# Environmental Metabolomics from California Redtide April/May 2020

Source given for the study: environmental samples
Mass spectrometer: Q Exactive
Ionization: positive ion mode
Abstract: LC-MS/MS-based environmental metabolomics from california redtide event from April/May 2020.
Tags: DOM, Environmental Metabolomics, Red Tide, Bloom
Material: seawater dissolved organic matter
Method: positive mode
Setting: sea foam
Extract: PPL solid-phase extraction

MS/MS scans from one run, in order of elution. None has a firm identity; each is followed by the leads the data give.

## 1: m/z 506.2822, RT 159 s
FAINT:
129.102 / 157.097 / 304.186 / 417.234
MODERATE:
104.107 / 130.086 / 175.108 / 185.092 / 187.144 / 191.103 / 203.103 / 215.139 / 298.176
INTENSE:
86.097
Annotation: Tentative composition C21H40N5O9+.
Assigned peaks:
  417.234: C18H33N4O7+
  304.186: C13H26N3O5+
  298.176: C14H24N3O4+
  215.139: C10H19N2O3+
  203.103: C8H15N2O4+
  191.103: C7H15N2O4+
  187.144: C9H19N2O2+
  185.092: C8H13N2O3+
  175.108: C7H15N2O3+
  157.097: C7H13N2O2+
  130.086: C6H12NO2+
  129.102: C6H13N2O+
  104.107: C5H14NO+
  86.097: C5H12N+
Ranked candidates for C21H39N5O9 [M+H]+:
  CC(C)CC(NC(=O)C(NC(=O)C(N)C(C)O)C(C)O)C(=O)NC(C(=O)NC(C)C(=O)O)C(C)O (in silico) 11%
  none of these 89%

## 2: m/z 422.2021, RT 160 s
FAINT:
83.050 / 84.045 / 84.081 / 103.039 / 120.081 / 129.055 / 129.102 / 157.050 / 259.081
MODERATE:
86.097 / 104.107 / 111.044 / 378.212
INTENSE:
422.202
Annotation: Tentative composition C19H28N5O6+. A better scan would help confirm this.
Assigned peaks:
  422.202: C19H28N5O6+ precursor
  259.081: C9H13N3O6+•
  157.050: C7H9O4+
  129.102: C6H13N2O+
  129.055: C6H9O3+
  120.081: C8H10N+
  111.044: C6H7O2+
  104.107: C5H14NO+
  103.039: C4H7O3+
  86.097: C5H12N+
  84.081: C5H10N+
  84.045: C4H6NO+
  83.050: C5H7O+

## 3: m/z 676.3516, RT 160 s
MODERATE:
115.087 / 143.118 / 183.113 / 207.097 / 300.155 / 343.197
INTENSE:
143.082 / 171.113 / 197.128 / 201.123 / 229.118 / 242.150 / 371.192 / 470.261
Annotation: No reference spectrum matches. No formula scored well. By mass alone: 171.113 C8H15N2O2+, 143.118 C7H15N2O+, 143.082 C6H11N2O2+, 115.087 C5H11N2O+.

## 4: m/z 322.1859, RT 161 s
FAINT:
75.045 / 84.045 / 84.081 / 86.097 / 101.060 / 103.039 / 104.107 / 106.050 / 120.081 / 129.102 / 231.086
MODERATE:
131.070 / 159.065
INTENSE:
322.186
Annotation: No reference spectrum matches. Ranked ion formulas (unconfirmed): C14H28NO7+ (83% of fragment height). Assuming C14H28NO7+: fragments: 159.065 C7H11O4+, 131.070 C6H11O3+, 103.039 C4H7O3+, 101.060 C5H9O2+, 75.045 C3H7O2+.

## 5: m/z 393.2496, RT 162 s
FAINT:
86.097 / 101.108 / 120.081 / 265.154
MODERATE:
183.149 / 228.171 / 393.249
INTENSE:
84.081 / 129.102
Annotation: [M+H]+ of C20H32N4O4; a weak lead is Lys-Val-Phe, CC(C)C(NC(=O)C(N)CCCCN)C(=O)NC(Cc1ccccc1)C(=O)O or something close to it. Likely class: Polypeptides.
Assigned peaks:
  393.249: C20H33N4O4+ precursor
  265.154: C14H21N2O3+
  228.171: C11H22N3O2+
  183.149: C10H19N2O+
  129.102: C6H13N2O+
  120.081: C8H10N+
  101.108: C5H13N2+
  86.097: C5H12N+
  84.081: C5H10N+
Ranked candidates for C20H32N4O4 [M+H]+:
  Lys-Val-Phe, CC(C)C(NC(=O)C(N)CCCCN)C(=O)NC(Cc1ccccc1)C(=O)O 66%
  none of these 34%

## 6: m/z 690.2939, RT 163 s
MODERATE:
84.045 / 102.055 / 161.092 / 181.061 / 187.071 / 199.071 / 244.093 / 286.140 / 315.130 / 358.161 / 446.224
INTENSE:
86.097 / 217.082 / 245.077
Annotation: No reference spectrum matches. No formula scored well. By mass alone: 161.092 C6H13N2O3+, 102.055 C4H8NO2+, 86.097 C5H12N+, 84.045 C4H6NO+.

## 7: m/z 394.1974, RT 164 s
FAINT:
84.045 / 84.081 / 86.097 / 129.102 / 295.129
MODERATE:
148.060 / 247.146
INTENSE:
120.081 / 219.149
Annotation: Likely Val-Phe-Glu, CC(C)C(N)C(=O)NC(Cc1ccccc1)C(=O)NC(CCC(=O)O)C(=O)O or a close isomer (C19H27N3O6, [M+H]+). Likely class: Polypeptides.
Assigned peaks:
  295.129: C14H19N2O5+
  219.149: C13H19N2O+
  148.060: C5H10NO4+
  129.102: C6H13N2O+
  120.081: C8H10N+
  86.097: C5H12N+
  84.081: C5H10N+
  84.045: C4H6NO+
Ranked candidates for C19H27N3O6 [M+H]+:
  Val-Phe-Glu, CC(C)C(N)C(=O)NC(Cc1ccccc1)C(=O)NC(CCC(=O)O)C(=O)O 70%
  Phe-Val-Glu, CC(C)C(NC(=O)C(N)Cc1ccccc1)C(=O)NC(CCC(=O)O)C(=O)O 4%
  none of these 26%

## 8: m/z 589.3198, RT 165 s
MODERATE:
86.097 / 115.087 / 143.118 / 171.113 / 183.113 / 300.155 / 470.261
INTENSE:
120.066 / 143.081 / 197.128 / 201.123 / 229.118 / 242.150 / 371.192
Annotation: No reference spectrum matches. No formula scored well. By mass alone: 171.113 C8H15N2O2+, 143.118 C7H15N2O+, 143.081 C6H11N2O2+, 120.066 C4H10NO3+, 115.087 C5H11N2O+, 86.097 C5H12N+.

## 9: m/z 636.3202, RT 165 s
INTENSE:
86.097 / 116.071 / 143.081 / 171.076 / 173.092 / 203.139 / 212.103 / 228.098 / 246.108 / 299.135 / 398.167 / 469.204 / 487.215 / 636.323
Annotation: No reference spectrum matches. No formula scored well. By mass alone: 173.092 C7H13N2O3+, 171.076 C7H11N2O3+, 143.081 C6H11N2O2+, 116.071 C5H10NO2+, 86.097 C5H12N+.

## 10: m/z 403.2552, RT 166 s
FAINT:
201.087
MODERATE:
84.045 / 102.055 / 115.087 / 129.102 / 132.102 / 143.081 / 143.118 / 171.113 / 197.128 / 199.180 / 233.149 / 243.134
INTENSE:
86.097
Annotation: Ion C18H35N4O6+, likely [M+H]+ of C18H34N4O6; structure open. A better scan would help confirm this.
Assigned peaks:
  243.134: C11H19N2O4+
  233.149: C10H21N2O4+
  201.087: C8H13N2O4+
  199.180: C11H23N2O+
  197.128: C10H17N2O2+
  171.113: C8H15N2O2+
  143.118: C7H15N2O+
  143.081: C6H11N2O2+
  132.102: C6H14NO2+
  129.102: C6H13N2O+
  115.087: C5H11N2O+
  102.055: C4H8NO2+
  86.097: C5H12N+
  84.045: C4H6NO+

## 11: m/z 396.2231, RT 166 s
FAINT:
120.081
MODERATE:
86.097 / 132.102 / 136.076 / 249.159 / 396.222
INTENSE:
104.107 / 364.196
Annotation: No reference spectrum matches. Ranked ion formulas (unconfirmed): C17H34NO9+ (77% of fragment height). By mass alone: 136.076 C8H10NO+, 132.102 C6H14NO2+, 104.107 C5H14NO+, 86.097 C5H12N+.

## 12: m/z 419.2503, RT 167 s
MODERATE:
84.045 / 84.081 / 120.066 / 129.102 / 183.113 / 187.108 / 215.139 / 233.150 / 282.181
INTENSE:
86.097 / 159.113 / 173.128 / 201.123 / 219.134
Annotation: Ion C18H35N4O7+, likely [M+H]+ of C18H34N4O7; structure open. A better scan would help confirm this.
Assigned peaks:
  282.181: C14H24N3O3+
  233.150: C10H21N2O4+
  219.134: C9H19N2O4+
  215.139: C10H19N2O3+
  201.123: C9H17N2O3+
  187.108: C8H15N2O3+
  183.113: C9H15N2O2+
  173.128: C8H17N2O2+
  159.113: C7H15N2O2+
  129.102: C6H13N2O+
  120.066: C4H10NO3+
  86.097: C5H12N+
  84.081: C5H10N+
  84.045: C4H6NO+

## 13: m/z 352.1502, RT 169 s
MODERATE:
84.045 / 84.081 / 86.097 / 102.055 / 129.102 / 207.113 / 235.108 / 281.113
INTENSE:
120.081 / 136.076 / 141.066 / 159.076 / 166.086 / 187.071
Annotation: [M+H]+ of C16H21N3O6; a weak lead is Ala-Asp-Phe, CC(N)C(=O)NC(CC(=O)O)C(=O)NC(Cc1ccccc1)C(=O)O or something close to it.
Assigned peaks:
  281.113: C13H17N2O5+
  235.108: C12H15N2O3+
  207.113: C11H15N2O2+
  187.071: C7H11N2O4+
  166.086: C9H12NO2+
  159.076: C6H11N2O3+
  141.066: C6H9N2O2+
  136.076: C8H10NO+
  129.102: C6H13N2O+
  120.081: C8H10N+
  102.055: C4H8NO2+
  86.097: C5H12N+
  84.081: C5H10N+
  84.045: C4H6NO+
Ranked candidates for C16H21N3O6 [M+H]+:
  Ala-Asp-Phe, CC(N)C(=O)NC(CC(=O)O)C(=O)NC(Cc1ccccc1)C(=O)O 64%
  none of these 36%

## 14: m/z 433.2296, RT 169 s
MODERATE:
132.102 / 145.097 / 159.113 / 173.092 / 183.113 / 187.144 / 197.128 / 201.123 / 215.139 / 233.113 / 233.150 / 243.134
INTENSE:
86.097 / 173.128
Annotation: Ion C18H33N4O8+, likely [M+H]+ of C18H32N4O8; structure open.
Assigned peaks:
  243.134: C11H19N2O4+
  233.150: C10H21N2O4+
  233.113: C9H17N2O5+
  215.139: C10H19N2O3+
  201.123: C9H17N2O3+
  197.128: C10H17N2O2+
  187.144: C9H19N2O2+
  183.113: C9H15N2O2+
  173.128: C8H17N2O2+
  173.092: C7H13N2O3+
  159.113: C7H15N2O2+
  132.102: C6H14NO2+
  86.097: C5H12N+

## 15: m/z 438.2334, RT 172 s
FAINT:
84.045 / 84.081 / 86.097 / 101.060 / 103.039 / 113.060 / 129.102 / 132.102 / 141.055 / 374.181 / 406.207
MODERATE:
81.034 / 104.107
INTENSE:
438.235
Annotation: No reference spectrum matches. Ranked ion formulas (unconfirmed): C19H36NO10+ (95% of fragment height). Assuming C19H36NO10+: fragments: 406.207 C18H32NO9+, 374.181 C17H28NO8+, 141.055 C7H9O3+, 113.060 C6H9O2+, 103.039 C4H7O3+, 101.060 C5H9O2+, 81.034 C5H5O+. Neutral losses: CH4O to 406.207.

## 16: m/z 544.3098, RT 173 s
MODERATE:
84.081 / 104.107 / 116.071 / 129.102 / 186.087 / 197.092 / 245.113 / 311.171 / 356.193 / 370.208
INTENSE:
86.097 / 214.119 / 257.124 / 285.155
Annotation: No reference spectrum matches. No formula scored well. By mass alone: 129.102 C6H13N2O+, 116.071 C5H10NO2+, 104.107 C5H14NO+, 86.097 C5H12N+, 84.081 C5H10N+.

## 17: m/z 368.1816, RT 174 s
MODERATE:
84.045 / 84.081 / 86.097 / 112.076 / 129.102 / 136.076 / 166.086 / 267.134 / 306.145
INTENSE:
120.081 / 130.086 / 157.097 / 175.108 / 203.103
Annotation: [M+H]+ of C17H25N3O6; a weak lead is Thr-Thr-Phe, CC(O)C(N)C(=O)NC(C(=O)NC(Cc1ccccc1)C(=O)O)C(C)O or something close to it. Likely class: Polypeptides.
Assigned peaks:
  306.145: C15H20N3O4+
  267.134: C13H19N2O4+
  203.103: C8H15N2O4+
  175.108: C7H15N2O3+
  166.086: C9H12NO2+
  157.097: C7H13N2O2+
  136.076: C8H10NO+
  130.086: C6H12NO2+
  129.102: C6H13N2O+
  120.081: C8H10N+
  112.076: C6H10NO+
  86.097: C5H12N+
  84.081: C5H10N+
  84.045: C4H6NO+
Ranked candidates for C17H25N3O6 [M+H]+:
  Thr-Thr-Phe, CC(O)C(N)C(=O)NC(C(=O)NC(Cc1ccccc1)C(=O)O)C(C)O 64%
  none of these 36%

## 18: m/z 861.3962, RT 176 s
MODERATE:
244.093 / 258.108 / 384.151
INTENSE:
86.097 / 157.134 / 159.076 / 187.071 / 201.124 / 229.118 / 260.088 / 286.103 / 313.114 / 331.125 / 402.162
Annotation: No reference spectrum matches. No formula scored well. By mass alone: 159.076 C6H11N2O3+, 157.134 C8H17N2O+, 86.097 C5H12N+.

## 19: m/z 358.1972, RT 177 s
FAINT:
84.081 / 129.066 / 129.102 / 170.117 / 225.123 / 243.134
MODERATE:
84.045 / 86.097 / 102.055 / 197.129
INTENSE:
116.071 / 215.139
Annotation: [M+H]+ of C16H27N3O6; a weak lead is Glu-Ile-Pro, CCC(C)C(NC(=O)C(N)CCC(=O)O)C(=O)N1CCCC1C(=O)O or something close to it. Likely class: Carboxylic acids and derivatives.
Assigned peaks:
  243.134: C11H19N2O4+
  225.123: C11H17N2O3+
  215.139: C10H19N2O3+
  197.129: C10H17N2O2+
  170.117: C9H16NO2+
  129.102: C6H13N2O+
  129.066: C5H9N2O2+
  116.071: C5H10NO2+
  102.055: C4H8NO2+
  86.097: C5H12N+
  84.081: C5H10N+
  84.045: C4H6NO+
Ranked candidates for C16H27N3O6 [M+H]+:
  Glu-Ile-Pro, CCC(C)C(NC(=O)C(N)CCC(=O)O)C(=O)N1CCCC1C(=O)O 24%
  Glu-Leu-Pro, CC(C)CC(NC(=O)C(N)CCC(=O)O)C(=O)N1CCCC1C(=O)O 11%
  none of these 65%

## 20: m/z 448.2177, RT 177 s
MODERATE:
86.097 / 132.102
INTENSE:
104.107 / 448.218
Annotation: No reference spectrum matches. No formula scored well. By mass alone: 132.102 C6H14NO2+, 104.107 C5H14NO+, 86.097 C5H12N+.

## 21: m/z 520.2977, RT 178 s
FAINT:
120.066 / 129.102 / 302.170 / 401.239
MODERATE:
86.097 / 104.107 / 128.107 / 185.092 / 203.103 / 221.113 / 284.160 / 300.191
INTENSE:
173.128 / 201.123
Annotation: [M+H]+ of C22H41N5O9; a weak lead is CCC(C)C(NC(=O)C(NC(=O)C(N)C(C)O)C(C)C)C(=O)NC(CO)C(=O)NC(C(=O)O)C(C)O or something close to it. Likely class: Carboxylic acids and derivatives.
Assigned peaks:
  401.239: C18H33N4O6+
  300.191: C14H26N3O4+
  284.160: C13H22N3O4+
  221.113: C8H17N2O5+
  203.103: C8H15N2O4+
  201.123: C9H17N2O3+
  185.092: C8H13N2O3+
  173.128: C8H17N2O2+
  129.102: C6H13N2O+
  128.107: C7H14NO+
  120.066: C4H10NO3+
  104.107: C5H14NO+
  86.097: C5H12N+

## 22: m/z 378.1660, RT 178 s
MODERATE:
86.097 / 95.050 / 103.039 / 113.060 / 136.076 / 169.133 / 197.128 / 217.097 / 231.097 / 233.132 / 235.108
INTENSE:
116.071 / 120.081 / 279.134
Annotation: [M+H]+ of C18H23N3O6; a weak lead is Phe-Asp-Pro, NC(Cc1ccccc1)C(=O)NC(CC(=O)O)C(=O)N1CCCC1C(=O)O or something close to it. Likely class: Carboxylic acids and derivatives.
Assigned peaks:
  279.134: C14H19N2O4+
  235.108: C12H15N2O3+
  231.097: C9H15N2O5+
  217.097: C12H13N2O2+
  197.128: C10H17N2O2+
  169.133: C9H17N2O+
  136.076: C8H10NO+
  120.081: C8H10N+
  116.071: C5H10NO2+
  113.060: C6H9O2+
  103.039: C4H7O3+
  95.050: C6H7O+
  86.097: C5H12N+
Ranked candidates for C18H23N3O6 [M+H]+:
  Phe-Asp-Pro, NC(Cc1ccccc1)C(=O)NC(CC(=O)O)C(=O)N1CCCC1C(=O)O 60%
  none of these 40%

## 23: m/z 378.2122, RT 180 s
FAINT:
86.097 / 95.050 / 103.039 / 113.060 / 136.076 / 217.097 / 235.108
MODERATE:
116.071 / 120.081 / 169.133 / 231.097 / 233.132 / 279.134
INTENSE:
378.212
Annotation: Tentative composition C17H32NO8+. The call may need more than this one scan.
Assigned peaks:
  378.212: C17H32NO8+ precursor
  113.060: C6H9O2+
  103.039: C4H7O3+
  95.050: C6H7O+

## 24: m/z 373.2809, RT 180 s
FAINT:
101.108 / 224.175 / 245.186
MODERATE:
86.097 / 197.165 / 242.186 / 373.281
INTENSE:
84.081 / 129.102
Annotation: [M+H]+ of C18H36N4O4; a weak lead is Leu-Lys-Leu, CC(C)CC(N)C(=O)NC(CCCCN)C(=O)NC(CC(C)C)C(=O)O or something close to it. Likely class: Polypeptides.
Assigned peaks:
  373.281: C18H37N4O4+ precursor
  245.186: C12H25N2O3+
  242.186: C12H24N3O2+
  224.175: C12H22N3O+
  197.165: C11H21N2O+
  129.102: C6H13N2O+
  101.108: C5H13N2+
  86.097: C5H12N+
  84.081: C5H10N+

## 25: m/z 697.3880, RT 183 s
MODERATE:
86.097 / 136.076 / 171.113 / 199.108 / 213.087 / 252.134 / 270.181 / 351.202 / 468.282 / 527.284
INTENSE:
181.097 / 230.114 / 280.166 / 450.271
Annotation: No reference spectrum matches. No formula scored well. By mass alone: 171.113 C8H15N2O2+, 136.076 C8H10NO+, 86.097 C5H12N+.

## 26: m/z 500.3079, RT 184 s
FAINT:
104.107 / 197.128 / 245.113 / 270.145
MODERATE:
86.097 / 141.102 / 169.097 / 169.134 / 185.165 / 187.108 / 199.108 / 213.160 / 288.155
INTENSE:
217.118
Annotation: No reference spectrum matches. Ranked ion formulas (unconfirmed): C23H42N5O7+ (100% of fragment height). By mass alone: 169.134 C9H17N2O+, 169.097 C8H13N2O2+, 141.102 C7H13N2O+, 104.107 C5H14NO+, 86.097 C5H12N+.

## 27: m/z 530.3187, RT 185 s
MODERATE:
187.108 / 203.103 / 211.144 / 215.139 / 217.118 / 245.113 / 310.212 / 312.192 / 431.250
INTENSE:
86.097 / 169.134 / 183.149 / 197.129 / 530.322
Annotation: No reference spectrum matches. No formula scored well. By mass alone: 169.134 C9H17N2O+, 86.097 C5H12N+.

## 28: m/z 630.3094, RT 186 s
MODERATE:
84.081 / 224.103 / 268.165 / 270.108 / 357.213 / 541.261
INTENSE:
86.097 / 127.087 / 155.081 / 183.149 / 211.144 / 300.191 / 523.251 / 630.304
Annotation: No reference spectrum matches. No formula scored well. By mass alone: 155.081 C7H11N2O2+, 127.087 C6H11N2O+, 86.097 C5H12N+, 84.081 C5H10N+.

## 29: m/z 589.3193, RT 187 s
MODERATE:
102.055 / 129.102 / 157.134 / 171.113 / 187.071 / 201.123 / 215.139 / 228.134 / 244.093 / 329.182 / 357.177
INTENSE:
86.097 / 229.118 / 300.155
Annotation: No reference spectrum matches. Ranked ion formulas (unconfirmed): C25H45N6O10+ (100% of fragment height). By mass alone: 171.113 C8H15N2O2+, 157.134 C8H17N2O+, 129.102 C6H13N2O+, 102.055 C4H8NO2+, 86.097 C5H12N+.
